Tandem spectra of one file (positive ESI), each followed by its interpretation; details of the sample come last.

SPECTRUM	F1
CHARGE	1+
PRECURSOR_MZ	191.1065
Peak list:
191.1068 1000 = C12H15O2+ precursor
105.9633 767
145.1012 368 = C11H13+ loss of CH2O2
163.0753 321 = C10H11O2+ loss of C2H4
149.0961 280 = C10H13O+ loss of C2H2O
167.9634 243
150.0681 239 = C9H10O2+•
131.0856 225 = C10H11+ loss of C2H4O2
149.9528 199
173.0960 191 = C12H13O+ loss of H2O
163.1116 177 = C11H15O+ loss of CO
135.0806 156 = C9H11O+ loss of C3H4O
145.0648 147 = C10H9O+ loss of C2H6O
149.0596 133 = C9H9O2+ loss of C3H6
105.0702 118 = C8H9+ loss of C4H6O2
107.0859 104 = C8H11+ loss of C4H4O2
121.0651 102 = C8H9O+ loss of C4H6O
117.0703 102 = C9H9+ loss of C3H6O2
119.0856 100 = C9H11+ loss of C3H4O2
173.0597 90
121.1013 81 = C9H13+ loss of C3H2O2
91.0548 70 = C7H7+
The ion is C12H15O2+. tR 254 s.

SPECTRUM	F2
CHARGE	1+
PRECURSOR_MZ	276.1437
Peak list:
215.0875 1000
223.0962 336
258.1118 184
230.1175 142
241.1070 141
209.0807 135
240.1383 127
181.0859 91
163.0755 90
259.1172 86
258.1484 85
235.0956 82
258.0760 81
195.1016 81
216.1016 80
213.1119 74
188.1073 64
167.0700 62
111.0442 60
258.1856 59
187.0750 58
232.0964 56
The ion is C12H22NO6+. A better scan would help confirm this. tR 255 s.

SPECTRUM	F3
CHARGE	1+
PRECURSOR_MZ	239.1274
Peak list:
221.2010 1000
239.1279 686 = C13H19O4+ precursor
214.9032 569
221.1173 405 = C13H17O3+ loss of H2O
193.0861 273 = C11H13O3+ loss of C2H6O
179.1065 267 = C11H15O2+ loss of C2H4O2
179.0704 246 = C10H11O3+ loss of C3H8O
137.1072 194
161.0959 184 = C11H13O+ loss of C2H6O3
221.0813 162
203.1065 159 = C13H15O2+ loss of 2 H2O
193.1219 150 = C12H17O2+ loss of CH2O2
165.0909 131 = C10H13O2+ loss of C3H6O2
151.0753 131 = C9H11O2+ loss of C4H8O2
137.0962 130 = C9H13O+
175.1116 117 = C12H15O+ loss of CH2O2 + H2O
175.0751 110 = C11H11O2+ loss of C2H8O2
133.1012 106 = C10H13+
123.0804 105 = C8H11O+
119.0859 100 = C9H11+
89.0602 98 = C4H9O2+
161.0597 95 = C10H9O2+ loss of C3H10O2
Likely formula C13H18O4 ([M+H]+, ion C13H19O4+). A better scan would help confirm this. tR 256 s.

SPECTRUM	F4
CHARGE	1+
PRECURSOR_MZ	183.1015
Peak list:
183.1015 1000 = C10H15O3+ precursor
123.0805 971 = C8H11O+ loss of C2H4O2
165.0909 633 = C10H13O2+ loss of H2O
113.9639 472
137.0960 397 = C9H13O+ loss of CH2O2
151.0753 327 = C9H11O2+ loss of CH4O
95.0859 306 = C7H11+ loss of C3H4O3
111.0443 265 = C6H7O2+ loss of C4H8O
131.9743 264
119.0857 213 = C9H11+ loss of CH2O2 + H2O
109.0651 212 = C7H9O+ loss of C3H6O2
125.0598 188 = C7H9O2+ loss of C3H6O
159.9690 175
147.0803 161 = C10H11O+ loss of 2 H2O
137.0597 158 = C8H9O2+ loss of C2H6O
99.0444 139 = C5H7O2+ loss of C5H8O
141.9586 136
141.0909 125 = C8H13O2+ loss of C2H2O
118.9675 120
109.1015 118 = C8H13+ loss of C2H2O3
93.0703 112 = C7H9+ loss of C3H6O3
81.0704 103 = C6H9+
Likely formula C10H14O3 ([M+H]+, ion C10H15O3+). tR 260 s.

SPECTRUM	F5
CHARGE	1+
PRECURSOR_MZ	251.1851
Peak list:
59.0499 1000 = C3H7O+
117.0912 271 = C6H13O2+
251.1863 93 = C12H27O5+ precursor
57.0342 70 = C3H5O+
233.1168 61
205.0863 56
218.0475 50
205.1224 50
191.1066 42
191.0702 42
233.0808 35
175.1326 34
Likely formula C12H26O5 ([M+H]+, ion C12H27O5+). A better scan would help confirm this. tR 264 s.
Possible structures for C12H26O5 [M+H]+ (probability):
Tetrapropylene glycol, CC(O)COC(C)COC(C)COC(C)CO, p=47%
CC(O)COC(C)COCC(C)OCC(C)O, p=5%
1-[2-[2-(2-hydroxypropoxy)propoxy]propoxy]propan-2-ol, CC(O)COCC(C)OCC(C)OCC(C)O, p=5%
CC(O)COCC(C)OC(C)COCC(C)O, p=4%
not listed, p=39%

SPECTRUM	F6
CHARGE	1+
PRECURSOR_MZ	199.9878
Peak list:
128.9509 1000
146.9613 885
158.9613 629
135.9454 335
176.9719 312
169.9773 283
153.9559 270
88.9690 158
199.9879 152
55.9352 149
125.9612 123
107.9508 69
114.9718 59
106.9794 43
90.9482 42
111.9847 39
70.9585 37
Reads as inorganic or metal-containing ion. tR 276 s.

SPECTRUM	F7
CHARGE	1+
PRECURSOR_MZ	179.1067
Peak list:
179.1066 1000 = C11H15O2+ precursor
133.1012 356 = C10H13+ loss of CH2O2
161.0961 215 = C11H13O+ loss of H2O
146.9613 198
137.0961 183 = C9H13O+ loss of C2H2O
128.9509 167
119.0857 167 = C9H11+ loss of C2H4O2
105.0702 135 = C8H9+ loss of C3H6O2
107.0858 133 = C8H11+ loss of C3H4O2
151.1118 124 = C10H15O+ loss of CO
95.0496 115 = C6H7O+ loss of C5H8O
151.0753 108 = C9H11O2+ loss of C2H4
169.9772 106
93.0704 91 = C7H9+ loss of C4H6O2
133.0649 77 = C9H9O+ loss of C2H6O
137.0598 73 = C8H9O2+ loss of C3H6
91.0547 72 = C7H7+ loss of C4H8O2
109.0652 67 = C7H9O+ loss of C4H6O
121.0650 57 = C8H9O+ loss of C3H6O
161.0596 56
123.0807 49 = C8H11O+ loss of C3H4O
135.0804 49 = C9H11O+ loss of C2H4O
Likely formula C11H14O2 ([M+H]+, ion C11H15O2+). tR 277 s.
Possible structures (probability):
Loliolide, CC1(C)CC(O)CC2(C)OC(=O)C=C12 as [M+H-H2O]+, p=19%
4a,7-dimethyl-6,8a-dihydro-5H-chromen-2-one, CC1=CC2OC(=O)C=CC2(C)CC1 as [M+H]+, p=4%
not listed, p=77%

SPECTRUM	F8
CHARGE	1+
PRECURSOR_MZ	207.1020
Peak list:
207.1017 1000 = C12H15O3+ precursor
163.0324 497
161.0960 212 = C11H13O+ loss of CH2O2
147.0805 199 = C10H11O+ loss of C2H4O2
119.0858 184 = C9H11+ loss of C3H4O3
73.0654 175 = C4H9O+
189.0915 157 = C12H13O2+ loss of H2O
133.1012 153 = C10H13+ loss of C2H2O3
189.1272 111
179.1066 101 = C11H15O2+ loss of CO
105.0702 99 = C8H9+
147.1170 96
165.0911 93 = C10H13O2+ loss of C2H2O
161.1325 88
115.9643 84
149.0959 80 = C10H13O+ loss of C2H2O2
109.0651 73 = C7H9O+ loss of C5H6O2
161.0597 65 = C10H9O2+ loss of C2H6O
189.0550 65
107.0857 64 = C8H11+
165.1275 60
121.1015 57 = C9H13+ loss of C3H2O3
The ion is C12H15O3+. tR 284 s.

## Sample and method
Source given for the study: environmental samples
Sample metadata: extract: PPL solid-phase extraction; material: algae extract 45% in marine DOM; method: laboratory 8
Dataset: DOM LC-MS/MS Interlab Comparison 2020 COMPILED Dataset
